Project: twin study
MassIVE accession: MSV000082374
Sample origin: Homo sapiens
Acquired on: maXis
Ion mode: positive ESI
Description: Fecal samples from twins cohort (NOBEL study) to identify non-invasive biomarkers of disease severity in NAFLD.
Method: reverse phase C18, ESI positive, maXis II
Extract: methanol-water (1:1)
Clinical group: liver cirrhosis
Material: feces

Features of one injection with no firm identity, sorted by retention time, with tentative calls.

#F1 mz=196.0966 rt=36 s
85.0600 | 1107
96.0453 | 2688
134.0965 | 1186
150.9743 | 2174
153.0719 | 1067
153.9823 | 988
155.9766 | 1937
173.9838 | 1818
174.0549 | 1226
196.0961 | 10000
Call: Ion C10H14NO3+, likely [M+H]+ of C10H13NO3; structure open.

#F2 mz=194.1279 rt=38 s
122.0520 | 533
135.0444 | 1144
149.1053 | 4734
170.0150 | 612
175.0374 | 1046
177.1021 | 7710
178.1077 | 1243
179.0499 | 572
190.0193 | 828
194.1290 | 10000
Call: Best ion formula, uncertain: C10H16N3O+. This spectrum alone may not be enough to confirm it.

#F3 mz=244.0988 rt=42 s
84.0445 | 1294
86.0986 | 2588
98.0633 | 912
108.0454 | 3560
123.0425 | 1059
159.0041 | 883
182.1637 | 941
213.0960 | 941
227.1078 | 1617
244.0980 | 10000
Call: By mass alone: 84.0445 C4H6NO+.

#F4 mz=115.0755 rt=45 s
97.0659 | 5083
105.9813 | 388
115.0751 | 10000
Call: Composition C6H11O2+; not identified further. A better scan would help confirm this.

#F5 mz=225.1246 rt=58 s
93.0713 | 736
101.0592 | 1188 [C5H9O2+ (loss of C6H8N2O)]
126.0539 | 1829
136.0754 | 1401 [C8H10NO+ (loss of C3H7NO2)]
139.1145 | 998
158.0266 | 807
159.9637 | 998
181.1316 | 1116
207.1132 | 10000 [C11H15N2O2+ (loss of H2O)]
208.1134 | 713
Call: Ion C11H17N2O3+, likely [M+H]+ of C11H16N2O3; structure open. A better scan would help confirm this. Estimated probability 0.82.

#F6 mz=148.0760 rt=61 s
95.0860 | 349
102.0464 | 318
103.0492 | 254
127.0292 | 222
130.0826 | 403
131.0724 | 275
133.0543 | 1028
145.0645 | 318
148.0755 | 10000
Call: Best ion formula, uncertain: C9H10NO+.

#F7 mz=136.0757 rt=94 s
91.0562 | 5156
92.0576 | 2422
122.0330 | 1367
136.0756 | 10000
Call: Composition C8H10NO+; not identified further.

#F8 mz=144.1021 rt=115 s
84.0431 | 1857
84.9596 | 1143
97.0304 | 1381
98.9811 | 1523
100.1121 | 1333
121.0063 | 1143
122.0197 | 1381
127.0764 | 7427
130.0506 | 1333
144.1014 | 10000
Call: Best ion formula, uncertain: C7H14NO2+.

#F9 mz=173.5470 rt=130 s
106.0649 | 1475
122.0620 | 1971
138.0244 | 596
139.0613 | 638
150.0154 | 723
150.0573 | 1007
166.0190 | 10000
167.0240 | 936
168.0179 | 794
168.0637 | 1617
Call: No confident match or formula.

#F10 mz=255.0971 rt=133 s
138.0190 | 2179 [C6H4NO3+ (loss of C5H11NO2)]
209.1643 | 623
212.1099 | 528
219.0754 | 988
220.0631 | 568
220.0803 | 866
237.0867 | 3682 [C11H13N2O4+ (loss of H2O)]
238.0715 | 10000 [C11H12NO5+ (loss of NH3)]
239.0722 | 1759
255.0989 | 798 [C11H15N2O5+ precursor]
Call: Best ion formula, uncertain: C11H15N2O5+. Estimated probability 0.83.

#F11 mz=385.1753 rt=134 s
195.0927 | 903 [C13H11N2+ (loss of C8H14O5)]
205.0758 | 833 [C14H9N2+ (loss of C7H16O5)]
207.0911 | 1086 [C14H11N2+ (loss of C7H14O5)]
224.0906 | 817
295.1454 | 683 [C18H19N2O2+ (loss of C3H6O3)]
307.1440 | 1447 [C19H19N2O2+ (loss of C2H6O3)]
323.1405 | 1377 [C19H19N2O3+ (loss of C2H6O2)]
324.1454 | 2693
325.1513 | 871
385.1755 | 10000 [C21H25N2O5+ precursor]
Call: Best ion formula, uncertain: C21H25N2O5+. Estimated probability 0.59.

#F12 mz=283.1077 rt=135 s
117.0554 | 519 [C5H9O3+ (loss of C11H6N2)]
118.0667 | 1884
128.0468 | 544
144.0841 | 1183
146.0604 | 3225 [C9H8NO+ (loss of C7H7NO2)]
154.0499 | 749 [C7H8NO3+ (loss of C9H7N)]
186.0932 | 664
188.0706 | 10000 [C11H10NO2+ (loss of C5H5NO)]
189.0696 | 1340 [C15H9+ (loss of CH6N2O3)]
281.1489 | 737
Call: Ion C16H15N2O3+, likely [M+H]+ of C16H14N2O3; structure open. Estimated probability 0.85.

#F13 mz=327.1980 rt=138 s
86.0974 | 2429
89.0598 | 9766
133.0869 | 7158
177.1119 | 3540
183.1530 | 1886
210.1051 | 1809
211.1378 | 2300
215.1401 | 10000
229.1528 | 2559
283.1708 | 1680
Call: By mass alone: 89.0598 C4H9O2+.

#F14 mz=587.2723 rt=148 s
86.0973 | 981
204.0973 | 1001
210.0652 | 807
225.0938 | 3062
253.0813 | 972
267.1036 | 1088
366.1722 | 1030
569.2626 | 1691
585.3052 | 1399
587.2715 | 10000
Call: Neutral losses: H2O to 569.2626.

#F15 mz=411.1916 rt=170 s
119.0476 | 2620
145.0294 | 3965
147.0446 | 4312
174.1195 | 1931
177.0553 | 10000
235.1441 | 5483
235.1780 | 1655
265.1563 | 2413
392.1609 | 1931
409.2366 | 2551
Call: Ion C23H27N2O5+, likely [M+H]+ of C23H26N2O5; structure open.

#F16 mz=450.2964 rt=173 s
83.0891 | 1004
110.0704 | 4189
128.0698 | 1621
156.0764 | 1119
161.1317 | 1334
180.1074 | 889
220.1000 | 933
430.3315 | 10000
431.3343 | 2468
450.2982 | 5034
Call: Best ion formula, uncertain: C24H40N3O5+. A better scan would help confirm this. Much of the strong signal is not assigned to this ion.

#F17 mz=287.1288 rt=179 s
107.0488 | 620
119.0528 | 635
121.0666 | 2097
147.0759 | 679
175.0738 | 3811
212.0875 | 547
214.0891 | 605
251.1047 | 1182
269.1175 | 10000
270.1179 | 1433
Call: Neutral losses: H2O to 269.1175.

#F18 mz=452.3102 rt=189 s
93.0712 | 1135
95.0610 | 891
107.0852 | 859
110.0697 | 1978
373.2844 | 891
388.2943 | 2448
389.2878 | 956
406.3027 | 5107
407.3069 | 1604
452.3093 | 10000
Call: Neutral losses: CH2O2 + H2O to 388.2943. By mass alone: 107.0852 C8H11+, 95.0610 C5H7N2+.

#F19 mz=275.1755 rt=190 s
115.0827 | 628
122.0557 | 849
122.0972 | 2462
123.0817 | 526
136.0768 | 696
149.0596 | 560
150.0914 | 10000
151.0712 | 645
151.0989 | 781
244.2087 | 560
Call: By mass alone: 150.0914 C9H12NO+, 122.0972 C8H12N+. Ranked ion formulas (unconfirmed): C16H23N2O2+ 0.43.

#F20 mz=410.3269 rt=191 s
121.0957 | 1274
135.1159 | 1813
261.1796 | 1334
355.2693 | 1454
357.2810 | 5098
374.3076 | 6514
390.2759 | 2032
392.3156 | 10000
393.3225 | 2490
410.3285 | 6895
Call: Composition C24H44NO4+; not identified further.

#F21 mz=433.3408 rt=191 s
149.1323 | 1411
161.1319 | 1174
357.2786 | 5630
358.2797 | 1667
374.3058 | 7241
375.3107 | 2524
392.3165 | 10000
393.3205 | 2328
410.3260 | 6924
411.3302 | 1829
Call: By mass alone: 161.1319 C12H17+, 149.1323 C11H17+.

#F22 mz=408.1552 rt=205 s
205.0746 | 4312
206.0835 | 5190 [C14H10N2+•]
234.0779 | 1346 [C15H10N2O+•]
263.0805 | 8882 [C16H11N2O2+ (loss of C6H11NO3)]
264.0840 | 3162
281.0859 | 1619
309.0868 | 4690 [C17H13N2O4+ (loss of C5H9NO)]
310.0917 | 2028
362.1554 | 1316
408.1539 | 10000 [C22H22N3O5+ precursor]
Call: Ion C22H22N3O5+, likely [M+H]+ of C22H21N3O5; structure open. A better scan would help confirm this. Estimated probability 0.89.
Possible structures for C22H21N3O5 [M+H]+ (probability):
CC(C)C(NC(=O)c1cc2c([nH]c3ccccc32)c(-c2ccc(CO)o2)n1)C(=O)O (in silico) (0.21)
something else (0.79)

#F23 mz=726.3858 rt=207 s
150.0912 | 1578 [C9H12NO+]
212.1303 | 1552 [C14H16N2+•]
249.1029 | 1545 [C16H13N2O+]
309.1236 | 1381 [C18H17N2O3+]
343.1679 | 2874
344.1724 | 2544 [C17H22N5O3+]
416.1985 | 2925
417.2057 | 1256 [C27H29O4+]
541.2812 | 3833 [C32H37N4O4+ (loss of C9H15NO3)]
726.3875 | 10000 [C41H52N5O7+ precursor]
Call: Best ion formula, uncertain: C41H52N5O7+. Estimated probability 0.59.

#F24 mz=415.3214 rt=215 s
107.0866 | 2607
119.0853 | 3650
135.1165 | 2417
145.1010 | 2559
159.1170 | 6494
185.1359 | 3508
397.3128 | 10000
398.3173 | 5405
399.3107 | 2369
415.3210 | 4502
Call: Composition C27H43O3+; not identified further.

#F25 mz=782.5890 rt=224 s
355.2677 | 3184
356.2934 | 7104 [C24H38NO+]
373.2714 | 4897
374.3059 | 3694 [C24H40NO2+]
389.2704 | 5674 [C24H37O4+]
390.2731 | 2158
391.2858 | 10000 [C24H39O4+]
392.3159 | 6782 [C24H42NO3+]
393.3188 | 1702
447.3192 | 2428
Call: Ion C48H80NO7+, likely [M+H]+ of C48H79NO7; structure open. Class: Steroids and steroid derivatives. Estimated probability 0.78.

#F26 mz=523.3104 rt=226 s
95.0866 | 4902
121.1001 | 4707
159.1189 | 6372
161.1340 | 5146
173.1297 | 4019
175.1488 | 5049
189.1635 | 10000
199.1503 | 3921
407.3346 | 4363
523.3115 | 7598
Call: Unknown.

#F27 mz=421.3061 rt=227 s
114.0914 | 1729 [C6H12NO+]
165.0879 | 1437 [C5H13N2O4+]
185.1311 | 1489
195.1139 | 1091 [C10H15N2O2+]
217.1242 | 1329
245.1886 | 1489
255.1752 | 1223
385.2845 | 1304 [C24H37N2O2+ (loss of 2 H2O)]
403.2948 | 10000 [C24H39N2O3+ (loss of H2O)]
404.2957 | 3086
Call: Best ion formula, uncertain: C24H41N2O4+. Estimated probability 0.86.

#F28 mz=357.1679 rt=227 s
93.0664 | 6696
101.0601 | 4658 [C5H9O2+]
107.0859 | 7569 [C8H11+]
119.0860 | 6793 [C9H11+]
133.1008 | 5434 [C10H13+]
147.1166 | 6405 [C11H15+]
187.1491 | 5046 [C14H19+ (loss of C5H7NaO5)]
189.1636 | 4755 [C14H21+ (loss of C5H5NaO5)]
201.1620 | 10000
243.2136 | 5628
Call: Best ion formula, uncertain: C19H26NaO5+. Estimated probability 0.80.

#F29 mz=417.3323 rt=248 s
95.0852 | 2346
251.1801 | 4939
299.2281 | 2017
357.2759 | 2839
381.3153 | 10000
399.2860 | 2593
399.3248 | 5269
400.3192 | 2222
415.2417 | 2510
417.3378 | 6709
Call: By mass alone: 95.0852 C7H11+.

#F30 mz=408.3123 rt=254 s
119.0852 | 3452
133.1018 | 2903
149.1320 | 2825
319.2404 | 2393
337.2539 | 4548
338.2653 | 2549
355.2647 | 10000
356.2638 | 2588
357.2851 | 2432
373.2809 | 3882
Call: Best ion formula, uncertain: C24H42NO4+.

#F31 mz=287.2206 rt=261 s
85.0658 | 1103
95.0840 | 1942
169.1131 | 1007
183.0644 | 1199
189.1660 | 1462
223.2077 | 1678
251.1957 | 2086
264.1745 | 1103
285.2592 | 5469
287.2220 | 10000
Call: No confident match or formula.

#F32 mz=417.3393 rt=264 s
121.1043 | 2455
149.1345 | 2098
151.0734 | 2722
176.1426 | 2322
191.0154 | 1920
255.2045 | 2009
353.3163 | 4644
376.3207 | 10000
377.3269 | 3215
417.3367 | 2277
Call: Unknown.

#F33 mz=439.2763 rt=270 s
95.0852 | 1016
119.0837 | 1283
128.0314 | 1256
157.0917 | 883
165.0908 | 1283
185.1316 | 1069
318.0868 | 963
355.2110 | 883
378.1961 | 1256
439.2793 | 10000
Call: Composition C21H40N2NaO6+; not identified further. Another ion of the same compound would help confirm this.

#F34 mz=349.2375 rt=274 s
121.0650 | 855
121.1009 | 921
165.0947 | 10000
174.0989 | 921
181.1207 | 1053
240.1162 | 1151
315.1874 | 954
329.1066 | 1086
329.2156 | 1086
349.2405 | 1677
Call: Ion C21H33O4+, likely [M+H]+ of C21H32O4; structure open. Much of the strong signal is not assigned to this ion.
